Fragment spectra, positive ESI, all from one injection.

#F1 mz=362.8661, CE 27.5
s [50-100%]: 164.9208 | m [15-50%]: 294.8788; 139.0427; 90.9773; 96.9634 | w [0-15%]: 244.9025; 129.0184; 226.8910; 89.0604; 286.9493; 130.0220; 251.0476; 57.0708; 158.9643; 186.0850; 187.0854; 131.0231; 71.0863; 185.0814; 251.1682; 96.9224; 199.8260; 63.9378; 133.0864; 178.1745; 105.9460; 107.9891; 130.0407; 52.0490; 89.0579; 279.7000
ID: Likely inorganic or metal-containing ion. This scan alone may not settle the call. The spectrum may be mixed. Eluted at 30 s.

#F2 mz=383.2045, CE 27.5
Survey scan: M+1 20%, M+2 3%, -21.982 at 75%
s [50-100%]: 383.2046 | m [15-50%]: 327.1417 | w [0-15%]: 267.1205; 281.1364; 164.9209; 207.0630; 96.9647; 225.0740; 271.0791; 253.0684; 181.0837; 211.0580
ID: The ion is C18H32NaO7+. Eluted at 30 s.

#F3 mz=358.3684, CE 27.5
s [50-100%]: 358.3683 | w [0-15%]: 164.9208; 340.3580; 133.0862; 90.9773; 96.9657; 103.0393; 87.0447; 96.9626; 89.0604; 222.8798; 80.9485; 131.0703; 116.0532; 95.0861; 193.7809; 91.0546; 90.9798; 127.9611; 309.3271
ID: The ion is C22H48NO2+. This scan alone may not settle the call. The spectrum may be mixed. Eluted at 30 s.

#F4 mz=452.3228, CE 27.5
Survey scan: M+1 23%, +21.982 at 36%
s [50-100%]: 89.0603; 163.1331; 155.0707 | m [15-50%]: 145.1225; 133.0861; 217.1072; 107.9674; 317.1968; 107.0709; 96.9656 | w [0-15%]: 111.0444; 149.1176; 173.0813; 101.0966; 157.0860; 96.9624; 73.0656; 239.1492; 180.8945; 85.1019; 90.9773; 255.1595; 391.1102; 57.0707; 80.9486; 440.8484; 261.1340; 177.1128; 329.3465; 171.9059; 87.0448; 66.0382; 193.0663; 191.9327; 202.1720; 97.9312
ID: [M+NH4]+ of C22H42O8, probably Bis[2-(2-butoxyethoxy)ethyl] hexandioate, CCCCOCCOCCOC(=O)CCCCC(=O)OCCOCCOCCCC. Eluted at 31 s.
Peaks:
239.1492: C10H23O6+
217.1072: C10H17O5+
177.1128: C8H17O4+
173.0813: C8H13O4+
163.1331: C8H19O3+ (piece *OCCOCCOCCCC)
157.0860: C8H13O3+
155.0707: C8H11O3+
149.1176: C7H17O3+
145.1225: C8H17O2+ (piece *CCOCCOCCCC)
133.0861: C6H13O3+
111.0444: C6H7O2+
107.0709: C4H11O3+
101.0966: C6H13O+ (piece *CCOCCCC)
89.0603: C4H9O2+
87.0448: C4H7O2+
85.1019: C6H13+
73.0656: C4H9O+ (piece *OCCCC)
57.0707: C4H9+ (piece *CCCC)
Structure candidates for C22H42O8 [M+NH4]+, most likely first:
Bis[2-(2-butoxyethoxy)ethyl] hexandioate, CCCCOCCOCCOC(=O)CCCCC(=O)OCCOCCOCCCC: 70%
something else: 30%

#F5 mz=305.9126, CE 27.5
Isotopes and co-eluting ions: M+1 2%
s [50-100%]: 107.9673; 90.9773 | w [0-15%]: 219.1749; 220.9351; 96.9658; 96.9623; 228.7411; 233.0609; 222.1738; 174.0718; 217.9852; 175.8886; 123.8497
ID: Likely inorganic or metal-containing ion. Eluted at 31 s.

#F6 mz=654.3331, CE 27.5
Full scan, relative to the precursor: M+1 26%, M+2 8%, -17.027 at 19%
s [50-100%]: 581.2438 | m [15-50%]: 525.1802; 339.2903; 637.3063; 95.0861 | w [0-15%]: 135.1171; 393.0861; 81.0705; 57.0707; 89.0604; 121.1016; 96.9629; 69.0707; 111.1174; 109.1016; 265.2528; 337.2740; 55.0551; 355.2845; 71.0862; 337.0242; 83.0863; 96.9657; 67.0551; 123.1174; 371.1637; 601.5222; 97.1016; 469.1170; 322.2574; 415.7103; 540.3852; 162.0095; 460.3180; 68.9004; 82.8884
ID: Best ion formula, uncertain: C33H54NO8P2+. This spectrum alone may not be enough to confirm it. Eluted at 31 s.
Peaks:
637.3063: C33H51O8P2+ (loss of NH3)
581.2438: C29H43O8P2+ (loss of C4H11N)
339.2903: C21H39O3+
337.0242: C11H15O8P2+
111.1174: C8H15+
109.1016: C8H13+
97.1016: C7H13+
95.0861: C7H11+
83.0863: C6H11+
81.0705: C6H9+
71.0862: C5H11+
69.0707: C5H9+
67.0551: C5H7+
57.0707: C4H9+
55.0551: C4H7+
Structure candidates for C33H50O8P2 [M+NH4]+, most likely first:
CC(C)(C)c1ccc(OP2(=O)OCC3(CO2)COP(=O)(Oc2ccc(C(C)(C)C)cc2C(C)(C)C)OC3)c(C(C)(C)C)c1: 34%
something else: 66%

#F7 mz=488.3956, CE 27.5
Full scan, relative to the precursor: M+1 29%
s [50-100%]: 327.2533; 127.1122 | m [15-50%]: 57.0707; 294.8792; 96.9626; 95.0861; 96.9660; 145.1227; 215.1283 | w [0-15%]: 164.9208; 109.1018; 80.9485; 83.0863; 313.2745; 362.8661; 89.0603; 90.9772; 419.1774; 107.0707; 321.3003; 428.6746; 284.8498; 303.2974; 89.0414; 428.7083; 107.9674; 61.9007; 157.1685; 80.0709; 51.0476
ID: Best ion formula, uncertain: C27H54NO6+. Eluted at 31 s.
Peaks:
327.2533: C19H35O4+
313.2745: C19H37O3+
215.1283: C11H19O4+
145.1227: C8H17O2+
127.1122: C8H15O+
109.1018: C8H13+
107.0707: C4H11O3+
95.0861: C7H11+
83.0863: C6H11+
57.0707: C4H9+

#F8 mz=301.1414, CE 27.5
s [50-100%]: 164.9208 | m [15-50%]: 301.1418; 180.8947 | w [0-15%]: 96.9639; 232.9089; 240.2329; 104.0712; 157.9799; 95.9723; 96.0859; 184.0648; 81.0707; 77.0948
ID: The ion is C16H22NaO4+. Another ion of the same compound would help confirm this. Some main peaks are unassigned, so the spectrum may be mixed. The spectrum may be mixed. Eluted at 32 s.

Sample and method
Organism or sample type: Homo sapiens
Acquired on: Thermo Q Exactive Orbitrap
Extract: hexane phase (neutral lipids)
Material: adipose tissue
Clinical group: healthy
Sample: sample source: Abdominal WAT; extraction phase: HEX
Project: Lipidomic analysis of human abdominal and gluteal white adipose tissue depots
